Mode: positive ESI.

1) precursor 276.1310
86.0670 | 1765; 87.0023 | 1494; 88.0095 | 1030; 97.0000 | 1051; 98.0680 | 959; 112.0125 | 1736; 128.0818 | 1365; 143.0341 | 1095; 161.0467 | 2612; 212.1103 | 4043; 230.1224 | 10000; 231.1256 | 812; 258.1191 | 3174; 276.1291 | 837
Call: Mass differences fit H2O to 258.1191. No formula scored well. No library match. Retention 24 s.

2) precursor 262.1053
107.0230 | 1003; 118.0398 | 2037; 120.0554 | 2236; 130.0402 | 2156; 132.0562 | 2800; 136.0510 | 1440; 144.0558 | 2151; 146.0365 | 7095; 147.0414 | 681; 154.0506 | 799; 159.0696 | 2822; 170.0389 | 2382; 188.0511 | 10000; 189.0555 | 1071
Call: By mass alone: 154.0506 C7H8NO3+, 120.0554 C6H6N3+, 118.0398 C6H4N3+. No formula scored well. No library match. Retention 107 s.

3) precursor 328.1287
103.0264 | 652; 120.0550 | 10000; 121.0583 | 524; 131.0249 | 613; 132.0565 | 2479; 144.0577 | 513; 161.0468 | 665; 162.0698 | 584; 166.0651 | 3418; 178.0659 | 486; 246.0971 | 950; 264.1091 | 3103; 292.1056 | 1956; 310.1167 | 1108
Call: Mass differences fit H2O to 310.1167. By mass alone: 120.0550 C6H6N3+. No formula scored well. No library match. Retention 33 s.

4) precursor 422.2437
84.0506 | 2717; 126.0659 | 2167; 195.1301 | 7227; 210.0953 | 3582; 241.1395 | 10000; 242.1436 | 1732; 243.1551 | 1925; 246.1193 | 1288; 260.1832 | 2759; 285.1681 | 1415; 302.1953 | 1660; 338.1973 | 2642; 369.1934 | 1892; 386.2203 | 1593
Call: Mass differences fit 2 H2O to 386.2203. By mass alone: 126.0659 C5H8N3O+. No formula scored well. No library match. Retention 44 s.

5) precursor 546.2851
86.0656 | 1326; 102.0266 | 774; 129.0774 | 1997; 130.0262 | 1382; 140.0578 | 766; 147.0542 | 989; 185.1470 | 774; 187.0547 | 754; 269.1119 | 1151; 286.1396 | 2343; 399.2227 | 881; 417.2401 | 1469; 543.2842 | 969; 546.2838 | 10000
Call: Mass differences fit C5H7NO3 to 417.2401. No formula scored well. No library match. Retention 89 s.

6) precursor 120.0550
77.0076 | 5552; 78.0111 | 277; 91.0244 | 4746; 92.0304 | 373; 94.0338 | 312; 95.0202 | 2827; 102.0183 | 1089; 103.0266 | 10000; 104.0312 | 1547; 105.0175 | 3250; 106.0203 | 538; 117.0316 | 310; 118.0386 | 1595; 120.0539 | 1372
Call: No formula scored well. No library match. Retention 37 s.

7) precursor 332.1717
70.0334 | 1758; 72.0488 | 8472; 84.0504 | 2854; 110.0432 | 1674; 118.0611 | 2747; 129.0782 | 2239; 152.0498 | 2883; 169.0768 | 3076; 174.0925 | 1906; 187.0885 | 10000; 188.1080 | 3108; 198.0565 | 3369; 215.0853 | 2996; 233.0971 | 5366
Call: No formula scored well. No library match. Retention 88 s.

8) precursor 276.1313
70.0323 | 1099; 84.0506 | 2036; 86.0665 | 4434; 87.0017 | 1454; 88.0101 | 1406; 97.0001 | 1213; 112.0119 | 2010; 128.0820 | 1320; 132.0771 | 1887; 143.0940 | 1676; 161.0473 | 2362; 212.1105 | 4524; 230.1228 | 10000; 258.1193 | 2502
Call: Mass differences fit H2O to 258.1193. No formula scored well. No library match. Retention 27 s.

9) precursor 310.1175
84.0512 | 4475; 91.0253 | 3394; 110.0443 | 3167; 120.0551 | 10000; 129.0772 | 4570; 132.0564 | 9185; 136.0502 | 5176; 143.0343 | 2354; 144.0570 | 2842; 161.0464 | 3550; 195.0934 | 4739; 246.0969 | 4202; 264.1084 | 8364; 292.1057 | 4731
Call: Mass differences fit H2O to 292.1057. By mass alone: 120.0551 C6H6N3+. No formula scored well. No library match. Retention 38 s.

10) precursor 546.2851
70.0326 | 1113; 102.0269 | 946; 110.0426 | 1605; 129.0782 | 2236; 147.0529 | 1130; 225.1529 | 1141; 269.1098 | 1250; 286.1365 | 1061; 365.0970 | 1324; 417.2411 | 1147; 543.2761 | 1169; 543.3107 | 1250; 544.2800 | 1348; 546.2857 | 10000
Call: Mass differences fit C5H7NO3 to 417.2411. No formula scored well. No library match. Retention 92 s.

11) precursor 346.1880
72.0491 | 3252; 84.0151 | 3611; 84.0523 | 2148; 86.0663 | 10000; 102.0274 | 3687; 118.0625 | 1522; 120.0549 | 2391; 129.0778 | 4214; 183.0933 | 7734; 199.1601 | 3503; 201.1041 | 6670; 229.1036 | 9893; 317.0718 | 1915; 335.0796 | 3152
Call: By mass alone: 120.0549 C6H6N3+. No formula scored well. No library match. Retention 104 s.

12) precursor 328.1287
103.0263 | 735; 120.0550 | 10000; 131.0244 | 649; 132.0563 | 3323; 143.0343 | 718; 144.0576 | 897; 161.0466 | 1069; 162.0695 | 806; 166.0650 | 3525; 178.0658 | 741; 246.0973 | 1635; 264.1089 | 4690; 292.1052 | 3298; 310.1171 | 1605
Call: Mass differences fit H2O to 310.1171. By mass alone: 120.0550 C6H6N3+. No formula scored well. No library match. Retention 34 s.

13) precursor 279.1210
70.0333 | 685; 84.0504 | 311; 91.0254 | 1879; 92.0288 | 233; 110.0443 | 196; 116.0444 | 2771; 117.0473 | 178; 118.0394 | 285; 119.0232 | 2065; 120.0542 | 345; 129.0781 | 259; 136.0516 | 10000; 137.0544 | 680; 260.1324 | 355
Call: No formula scored well. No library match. Retention 47 s.

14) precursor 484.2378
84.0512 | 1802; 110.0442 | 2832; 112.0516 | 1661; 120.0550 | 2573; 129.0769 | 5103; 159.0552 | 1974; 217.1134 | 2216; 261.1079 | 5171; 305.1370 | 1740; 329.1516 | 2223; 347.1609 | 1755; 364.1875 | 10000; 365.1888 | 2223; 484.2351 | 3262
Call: By mass alone: 120.0550 C6H6N3+. No formula scored well. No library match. Retention 87 s.

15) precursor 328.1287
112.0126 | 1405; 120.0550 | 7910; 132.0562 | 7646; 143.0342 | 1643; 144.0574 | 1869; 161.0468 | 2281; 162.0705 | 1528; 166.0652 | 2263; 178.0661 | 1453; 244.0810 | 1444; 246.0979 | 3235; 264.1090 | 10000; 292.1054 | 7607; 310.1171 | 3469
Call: Mass differences fit H2O to 310.1171. By mass alone: 120.0550 C6H6N3+. No formula scored well. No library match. Retention 38 s.

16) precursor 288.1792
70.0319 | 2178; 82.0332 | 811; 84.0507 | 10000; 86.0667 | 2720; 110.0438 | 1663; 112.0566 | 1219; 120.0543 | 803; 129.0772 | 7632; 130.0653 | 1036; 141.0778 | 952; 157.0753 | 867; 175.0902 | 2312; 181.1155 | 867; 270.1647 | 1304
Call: By mass alone: 157.0753 C10H9N2+, 130.0653 C9H8N+. No formula scored well. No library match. Retention 79 s.

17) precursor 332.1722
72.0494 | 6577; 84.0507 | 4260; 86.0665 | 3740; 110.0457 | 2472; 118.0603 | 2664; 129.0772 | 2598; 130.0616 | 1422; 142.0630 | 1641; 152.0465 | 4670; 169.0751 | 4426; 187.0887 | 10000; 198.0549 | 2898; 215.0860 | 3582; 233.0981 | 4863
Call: No formula scored well. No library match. Retention 82 s.

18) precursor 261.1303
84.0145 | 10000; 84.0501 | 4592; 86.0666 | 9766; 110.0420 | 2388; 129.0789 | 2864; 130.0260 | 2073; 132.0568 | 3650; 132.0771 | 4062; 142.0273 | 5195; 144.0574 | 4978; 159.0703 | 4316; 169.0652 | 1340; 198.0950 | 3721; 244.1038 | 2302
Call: Mass differences fit NH3 to 244.1038. No formula scored well. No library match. Retention 70 s.

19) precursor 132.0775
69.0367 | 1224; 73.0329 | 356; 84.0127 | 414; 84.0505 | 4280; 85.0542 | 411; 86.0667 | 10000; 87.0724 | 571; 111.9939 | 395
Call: Ion formula probably C4H10N3O2+. A better scan would help confirm this. Some main peaks are unassigned, so the spectrum may be mixed. Retention 28 s.

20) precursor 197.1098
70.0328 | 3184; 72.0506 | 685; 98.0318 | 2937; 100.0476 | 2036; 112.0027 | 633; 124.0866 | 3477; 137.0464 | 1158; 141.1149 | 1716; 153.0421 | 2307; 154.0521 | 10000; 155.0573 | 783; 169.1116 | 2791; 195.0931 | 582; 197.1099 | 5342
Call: No formula scored well. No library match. Retention 105 s.

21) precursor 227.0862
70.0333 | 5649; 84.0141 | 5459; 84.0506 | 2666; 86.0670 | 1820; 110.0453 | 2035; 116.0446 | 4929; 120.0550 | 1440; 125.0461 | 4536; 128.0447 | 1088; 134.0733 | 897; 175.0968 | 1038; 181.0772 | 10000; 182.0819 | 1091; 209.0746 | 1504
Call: Mass differences fit H2O to 209.0746, C2H8NO4P to 86.0670. No formula scored well. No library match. Retention 40 s.

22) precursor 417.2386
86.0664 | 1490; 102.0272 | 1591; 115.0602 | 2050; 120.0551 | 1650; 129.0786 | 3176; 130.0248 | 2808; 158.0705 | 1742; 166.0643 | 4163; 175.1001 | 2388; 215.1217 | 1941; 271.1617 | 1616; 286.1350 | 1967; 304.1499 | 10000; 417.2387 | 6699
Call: By mass alone: 158.0705 C9H8N3+, 120.0551 C6H6N3+. No formula scored well. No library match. Retention 102 s.

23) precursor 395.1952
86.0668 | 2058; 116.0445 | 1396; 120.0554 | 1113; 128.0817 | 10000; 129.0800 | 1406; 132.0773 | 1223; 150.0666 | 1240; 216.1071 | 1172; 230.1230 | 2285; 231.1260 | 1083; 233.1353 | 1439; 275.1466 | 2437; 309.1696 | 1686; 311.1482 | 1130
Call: By mass alone: 128.0817 C5H10N3O+, 120.0554 C6H6N3+. No formula scored well. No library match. Retention 100 s.

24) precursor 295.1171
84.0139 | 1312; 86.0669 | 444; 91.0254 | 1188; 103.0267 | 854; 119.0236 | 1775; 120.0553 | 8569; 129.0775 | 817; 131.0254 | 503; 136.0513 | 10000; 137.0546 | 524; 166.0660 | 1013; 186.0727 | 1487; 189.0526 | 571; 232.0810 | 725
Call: By mass alone: 166.0660 C12H8N+, 120.0553 C6H6N3+. No formula scored well. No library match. Retention 98 s.

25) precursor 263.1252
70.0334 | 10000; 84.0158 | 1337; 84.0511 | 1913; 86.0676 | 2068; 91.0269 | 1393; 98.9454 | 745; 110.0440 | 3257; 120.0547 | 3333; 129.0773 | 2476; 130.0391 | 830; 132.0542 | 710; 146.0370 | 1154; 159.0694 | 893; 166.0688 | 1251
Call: By mass alone: 130.0391 C7H4N3+, 120.0547 C6H6N3+. No formula scored well. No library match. Retention 83 s.

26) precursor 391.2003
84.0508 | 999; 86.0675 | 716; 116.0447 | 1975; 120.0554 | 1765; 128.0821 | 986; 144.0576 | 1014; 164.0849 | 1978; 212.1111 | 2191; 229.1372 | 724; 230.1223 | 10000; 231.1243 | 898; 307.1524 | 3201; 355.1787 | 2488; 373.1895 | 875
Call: Mass differences fit 2 H2O to 355.1787. By mass alone: 120.0554 C6H6N3+. No formula scored well. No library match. Retention 104 s.

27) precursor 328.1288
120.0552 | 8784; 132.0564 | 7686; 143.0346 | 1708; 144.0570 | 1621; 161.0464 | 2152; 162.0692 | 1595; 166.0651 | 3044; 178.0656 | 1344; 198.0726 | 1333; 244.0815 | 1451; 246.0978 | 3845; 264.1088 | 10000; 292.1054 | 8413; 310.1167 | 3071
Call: Mass differences fit H2O to 310.1167. By mass alone: 120.0552 C6H6N3+. No formula scored well. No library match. Retention 37 s.

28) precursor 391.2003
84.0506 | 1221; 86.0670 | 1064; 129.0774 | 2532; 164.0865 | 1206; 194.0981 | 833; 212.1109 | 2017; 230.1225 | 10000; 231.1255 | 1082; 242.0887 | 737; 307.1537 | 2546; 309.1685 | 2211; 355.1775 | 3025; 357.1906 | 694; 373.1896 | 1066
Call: Mass differences fit H2O to 373.1896, 2 H2O to 355.1775. No formula scored well. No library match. Retention 67 s.

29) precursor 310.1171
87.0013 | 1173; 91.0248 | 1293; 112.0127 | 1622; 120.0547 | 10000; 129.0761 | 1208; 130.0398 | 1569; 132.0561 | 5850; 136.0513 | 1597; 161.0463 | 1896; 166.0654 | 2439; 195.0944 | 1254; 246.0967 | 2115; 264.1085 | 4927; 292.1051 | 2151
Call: Mass differences fit H2O to 292.1051. By mass alone: 130.0398 C7H4N3+. No formula scored well. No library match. Retention 36 s.

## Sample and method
MS platform: impact HD
Sample: extract: 50% methanol in water; run type: medium control; medium: ISP2 agar; method: C18 reversed phase, positive ESI, Q-TOF (impact HD)
Study: Amycolatopsis sp AA4 - small dataset
MassIVE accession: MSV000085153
